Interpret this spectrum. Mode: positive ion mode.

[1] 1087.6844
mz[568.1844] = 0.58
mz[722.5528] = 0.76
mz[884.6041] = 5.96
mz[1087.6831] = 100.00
[M+Na]+ of C54H100N2O18; a weak lead is CCCCCCCCCCCCCC=CC(O)C(COC1OC(CO)C(OC2OC(CO)C(O)C(OC3OC(CO)C(O)C(O)C3NC(C)=O)C2O)C(O)C1O)NC(=O)CCCCCCCCCCCCCCC or something close to it. Estimated probability 0.52. Elutes at 8.9 min. Energy setting: 25.
Peaks:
- 1087.6831 C54H100N2NaO18+ precursor
- 884.6041 C52H84O11+•
- 722.5528 C40H77NNaO8+
Possible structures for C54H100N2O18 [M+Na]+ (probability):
- GA2 d18:1/16:0, CCCCCCCCCCCCCC=CC(O)C(COC1OC(CO)C(OC2OC(CO)C(OC3OC(CO)C(O)C(O)C3NC(C)=O)C(O)C2O)C(O)C1O)NC(=O)CCCCCCCCCCCCCCC 9%
- CCCCCCCCCCCCCC=CC(O)C(COC1OC(CO)C(OC2OC(CO)C(O)C(OC3OC(CO)C(O)C(O)C3NC(C)=O)C2O)C(O)C1O)NC(=O)CCCCCCCCCCCCCCC 5%
- GA2 d20:0/14:1, CCCCC=CCCCCCCCC(=O)NC(COC1OC(CO)C(OC2OC(CO)C(OC3OC(CO)C(O)C(O)C3NC(C)=O)C(O)C2O)C(O)C1O)C(O)CCCCCCCCCCCCCCCCC 4%
- none of these 82%

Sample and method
Organism: Homo sapiens
Instrument: ABI Sciex 6600 TripleTOF
Study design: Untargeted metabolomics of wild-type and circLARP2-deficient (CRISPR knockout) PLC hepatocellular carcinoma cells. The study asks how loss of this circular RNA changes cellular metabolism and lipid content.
Genotype: wild type
Strain: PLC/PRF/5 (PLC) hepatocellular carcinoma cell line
Material: Cultured cells
Run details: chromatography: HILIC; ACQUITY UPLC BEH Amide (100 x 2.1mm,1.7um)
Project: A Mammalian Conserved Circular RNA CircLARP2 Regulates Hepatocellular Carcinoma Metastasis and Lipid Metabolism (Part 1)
